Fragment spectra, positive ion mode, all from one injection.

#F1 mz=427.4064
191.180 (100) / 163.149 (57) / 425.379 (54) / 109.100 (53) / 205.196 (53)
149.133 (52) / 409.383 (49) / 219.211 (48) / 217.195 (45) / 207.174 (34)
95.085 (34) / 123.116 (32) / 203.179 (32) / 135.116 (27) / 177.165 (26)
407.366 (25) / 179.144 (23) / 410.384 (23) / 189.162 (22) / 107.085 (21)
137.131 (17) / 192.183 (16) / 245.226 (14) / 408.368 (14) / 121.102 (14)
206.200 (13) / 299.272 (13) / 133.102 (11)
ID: No confident formula. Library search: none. Retention time: 16.9 min.

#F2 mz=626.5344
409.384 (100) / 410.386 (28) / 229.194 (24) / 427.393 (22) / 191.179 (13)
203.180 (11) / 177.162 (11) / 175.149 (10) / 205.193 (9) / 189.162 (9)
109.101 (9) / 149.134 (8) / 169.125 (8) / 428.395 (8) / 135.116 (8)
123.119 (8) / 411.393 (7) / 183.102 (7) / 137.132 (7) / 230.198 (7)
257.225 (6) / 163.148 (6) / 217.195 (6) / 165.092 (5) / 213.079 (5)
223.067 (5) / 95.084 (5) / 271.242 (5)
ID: Ion formula probably C37H72NO6+. A better scan would help confirm this. Much of the strong signal is not assigned to this ion. Retention time: 17.0 min.

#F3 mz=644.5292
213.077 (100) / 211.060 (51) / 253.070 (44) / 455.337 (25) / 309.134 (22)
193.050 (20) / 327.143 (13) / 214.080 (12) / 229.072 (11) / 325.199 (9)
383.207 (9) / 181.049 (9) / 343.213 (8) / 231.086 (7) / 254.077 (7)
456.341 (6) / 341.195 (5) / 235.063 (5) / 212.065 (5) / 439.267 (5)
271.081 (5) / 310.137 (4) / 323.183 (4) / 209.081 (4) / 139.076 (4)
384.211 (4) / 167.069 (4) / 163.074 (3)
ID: Ion formula probably C40H70NO5+. A better scan would help confirm this. Retention time: 17.1 min.
Peak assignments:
- 181.049 C9H9O4+
- 193.050 C10H9O4+
- 211.060 C10H11O5+
- 213.077 C10H13O5+
- 325.199 C18H29O5+

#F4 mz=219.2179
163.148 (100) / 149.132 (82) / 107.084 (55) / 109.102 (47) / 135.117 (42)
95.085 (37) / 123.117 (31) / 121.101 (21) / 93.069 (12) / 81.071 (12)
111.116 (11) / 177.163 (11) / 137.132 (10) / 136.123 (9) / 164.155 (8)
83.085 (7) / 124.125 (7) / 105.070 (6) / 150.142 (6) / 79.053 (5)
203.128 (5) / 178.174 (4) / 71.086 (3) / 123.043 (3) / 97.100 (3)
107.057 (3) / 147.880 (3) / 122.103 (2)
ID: No confident formula. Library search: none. Retention time: 17.1 min.

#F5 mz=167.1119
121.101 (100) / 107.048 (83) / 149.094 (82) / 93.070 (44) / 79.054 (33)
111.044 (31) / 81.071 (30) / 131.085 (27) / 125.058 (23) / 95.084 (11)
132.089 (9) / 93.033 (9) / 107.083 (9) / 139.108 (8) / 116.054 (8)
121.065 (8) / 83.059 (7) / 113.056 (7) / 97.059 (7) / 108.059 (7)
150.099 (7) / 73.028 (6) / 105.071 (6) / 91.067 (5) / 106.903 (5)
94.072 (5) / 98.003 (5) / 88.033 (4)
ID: No confident formula. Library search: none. Retention time: 17.1 min.

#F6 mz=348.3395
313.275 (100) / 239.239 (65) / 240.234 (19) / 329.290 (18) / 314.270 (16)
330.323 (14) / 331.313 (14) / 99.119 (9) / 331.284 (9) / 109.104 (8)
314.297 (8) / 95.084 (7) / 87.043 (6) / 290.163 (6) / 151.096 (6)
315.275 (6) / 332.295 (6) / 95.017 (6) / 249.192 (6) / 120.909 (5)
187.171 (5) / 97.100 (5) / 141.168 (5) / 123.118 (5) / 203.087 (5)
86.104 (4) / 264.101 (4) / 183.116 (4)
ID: Mass differences fit NH3 to 331.313. By mass alone: 87.043 C4H7O2+. No confident formula. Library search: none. Retention time: 17.1 min.

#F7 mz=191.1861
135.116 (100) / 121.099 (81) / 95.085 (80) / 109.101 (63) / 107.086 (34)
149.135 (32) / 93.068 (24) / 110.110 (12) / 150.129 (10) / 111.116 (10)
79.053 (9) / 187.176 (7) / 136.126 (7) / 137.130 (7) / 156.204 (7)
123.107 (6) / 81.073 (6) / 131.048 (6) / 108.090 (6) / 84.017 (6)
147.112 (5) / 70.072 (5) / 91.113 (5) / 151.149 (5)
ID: No confident formula. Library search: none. Retention time: 17.2 min.

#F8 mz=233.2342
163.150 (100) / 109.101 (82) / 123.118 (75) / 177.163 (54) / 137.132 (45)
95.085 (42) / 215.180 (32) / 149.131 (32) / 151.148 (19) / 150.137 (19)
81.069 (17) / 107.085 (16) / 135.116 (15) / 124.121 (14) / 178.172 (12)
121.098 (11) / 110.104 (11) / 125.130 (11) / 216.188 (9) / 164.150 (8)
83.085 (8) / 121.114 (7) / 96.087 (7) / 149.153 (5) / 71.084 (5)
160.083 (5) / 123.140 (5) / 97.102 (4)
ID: No confident formula. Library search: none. Retention time: 17.2 min.

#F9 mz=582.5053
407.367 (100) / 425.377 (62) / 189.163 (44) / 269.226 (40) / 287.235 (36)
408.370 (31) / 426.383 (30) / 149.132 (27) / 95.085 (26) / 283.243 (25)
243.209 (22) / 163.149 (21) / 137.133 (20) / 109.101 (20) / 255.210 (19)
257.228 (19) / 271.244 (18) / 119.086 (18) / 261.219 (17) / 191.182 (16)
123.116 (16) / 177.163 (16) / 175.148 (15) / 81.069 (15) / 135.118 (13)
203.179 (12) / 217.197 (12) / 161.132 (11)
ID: By mass alone: 137.133 C10H17+, 135.118 C10H15+. No confident formula. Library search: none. Retention time: 17.3 min.

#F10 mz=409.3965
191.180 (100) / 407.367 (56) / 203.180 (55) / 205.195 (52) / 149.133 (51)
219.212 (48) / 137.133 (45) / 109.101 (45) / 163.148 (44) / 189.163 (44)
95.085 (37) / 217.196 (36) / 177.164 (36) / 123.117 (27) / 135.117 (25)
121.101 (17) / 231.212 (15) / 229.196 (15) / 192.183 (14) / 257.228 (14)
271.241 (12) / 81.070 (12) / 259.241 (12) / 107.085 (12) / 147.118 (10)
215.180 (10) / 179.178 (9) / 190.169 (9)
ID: By mass alone: 137.133 C10H17+. No confident formula. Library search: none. Retention time: 17.3 min.

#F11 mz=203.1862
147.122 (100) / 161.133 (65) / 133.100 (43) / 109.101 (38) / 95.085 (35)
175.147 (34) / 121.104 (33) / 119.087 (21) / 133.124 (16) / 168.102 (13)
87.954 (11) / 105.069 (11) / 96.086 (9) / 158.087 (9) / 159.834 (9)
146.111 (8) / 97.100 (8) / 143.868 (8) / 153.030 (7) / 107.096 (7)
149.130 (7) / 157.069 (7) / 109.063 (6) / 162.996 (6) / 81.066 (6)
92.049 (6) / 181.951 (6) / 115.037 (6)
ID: Mass differences fit C4H8 to 147.122. No confident formula. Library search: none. Retention time: 17.4 min.

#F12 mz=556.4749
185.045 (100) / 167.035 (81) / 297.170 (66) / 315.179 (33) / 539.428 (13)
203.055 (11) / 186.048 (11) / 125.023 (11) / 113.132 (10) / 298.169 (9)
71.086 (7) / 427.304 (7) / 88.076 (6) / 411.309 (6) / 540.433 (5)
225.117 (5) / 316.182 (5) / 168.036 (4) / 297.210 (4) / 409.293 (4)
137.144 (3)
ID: By mass alone: 113.132 C8H17+, 88.076 C4H10NO+, 71.086 C5H11+. No confident formula. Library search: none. Retention time: 17.4 min.

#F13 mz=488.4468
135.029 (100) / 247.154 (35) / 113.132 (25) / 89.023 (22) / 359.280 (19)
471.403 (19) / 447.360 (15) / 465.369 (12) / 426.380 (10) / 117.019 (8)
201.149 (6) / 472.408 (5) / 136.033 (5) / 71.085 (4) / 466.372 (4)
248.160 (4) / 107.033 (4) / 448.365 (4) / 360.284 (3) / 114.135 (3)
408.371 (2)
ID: By mass alone: 113.132 C8H17+, 89.023 C3H5O3+. No confident formula. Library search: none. Retention time: 17.4 min.

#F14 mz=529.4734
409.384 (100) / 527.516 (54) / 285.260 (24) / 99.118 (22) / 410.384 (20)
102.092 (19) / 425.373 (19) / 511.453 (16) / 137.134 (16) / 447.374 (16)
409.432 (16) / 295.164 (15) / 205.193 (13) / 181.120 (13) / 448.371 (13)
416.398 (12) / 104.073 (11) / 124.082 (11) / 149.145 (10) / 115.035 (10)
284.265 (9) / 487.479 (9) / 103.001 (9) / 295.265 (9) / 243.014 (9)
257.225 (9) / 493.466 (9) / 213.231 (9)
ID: By mass alone: 137.134 C10H17+, 103.001 C3H3O4+, 99.118 C7H15+. No confident formula. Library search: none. Retention time: 17.4 min.

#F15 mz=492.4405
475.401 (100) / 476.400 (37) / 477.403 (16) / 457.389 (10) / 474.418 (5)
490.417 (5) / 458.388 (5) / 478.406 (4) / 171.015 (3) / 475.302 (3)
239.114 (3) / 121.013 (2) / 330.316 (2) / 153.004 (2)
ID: Ion formula probably C31H58NO3+. Another ion of the same compound would help confirm this. Retention time: 17.5 min.

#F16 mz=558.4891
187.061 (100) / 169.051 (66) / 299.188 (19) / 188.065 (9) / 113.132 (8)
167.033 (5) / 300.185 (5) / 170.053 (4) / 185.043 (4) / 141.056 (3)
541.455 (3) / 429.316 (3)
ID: Ion formula probably C34H65NNaO3+. Another ion of the same compound would help confirm this. Retention time: 17.5 min.

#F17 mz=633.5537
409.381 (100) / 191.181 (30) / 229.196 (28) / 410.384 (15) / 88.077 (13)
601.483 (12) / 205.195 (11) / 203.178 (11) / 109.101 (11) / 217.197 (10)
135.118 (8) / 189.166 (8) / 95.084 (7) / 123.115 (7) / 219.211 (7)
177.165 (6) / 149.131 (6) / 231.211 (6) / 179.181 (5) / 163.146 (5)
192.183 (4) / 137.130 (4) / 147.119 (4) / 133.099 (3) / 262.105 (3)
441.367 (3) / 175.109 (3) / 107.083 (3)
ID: By mass alone: 135.118 C10H15+, 88.077 C4H10NO+. No confident formula. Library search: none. Retention time: 17.5 min.

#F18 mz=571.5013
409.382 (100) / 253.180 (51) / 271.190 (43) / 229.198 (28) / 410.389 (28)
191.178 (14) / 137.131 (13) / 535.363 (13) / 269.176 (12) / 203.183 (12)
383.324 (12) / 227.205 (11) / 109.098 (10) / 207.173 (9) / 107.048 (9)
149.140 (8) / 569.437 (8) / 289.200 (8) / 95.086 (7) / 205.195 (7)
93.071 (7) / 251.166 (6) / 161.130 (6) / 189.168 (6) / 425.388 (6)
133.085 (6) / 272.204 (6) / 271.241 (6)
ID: By mass alone: 93.071 C7H9+. No confident formula. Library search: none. Retention time: 17.6 min.

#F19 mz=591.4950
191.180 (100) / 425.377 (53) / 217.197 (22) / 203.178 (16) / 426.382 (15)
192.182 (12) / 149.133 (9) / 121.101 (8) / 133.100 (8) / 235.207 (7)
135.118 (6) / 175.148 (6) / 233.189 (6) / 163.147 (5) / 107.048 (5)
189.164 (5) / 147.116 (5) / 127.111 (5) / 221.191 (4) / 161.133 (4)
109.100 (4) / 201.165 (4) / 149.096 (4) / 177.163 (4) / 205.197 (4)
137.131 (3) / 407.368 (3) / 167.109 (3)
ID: By mass alone: 135.118 C10H15+. No confident formula. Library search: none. Retention time: 17.6 min.

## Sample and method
Source: Euphorbia globosa
Acquired on: Maxis II q-TOF
Preparation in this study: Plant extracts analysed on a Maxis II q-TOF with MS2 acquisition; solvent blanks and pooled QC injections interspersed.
Project: Various plant parts
Tags: Euphorbia, LC-MS
MassIVE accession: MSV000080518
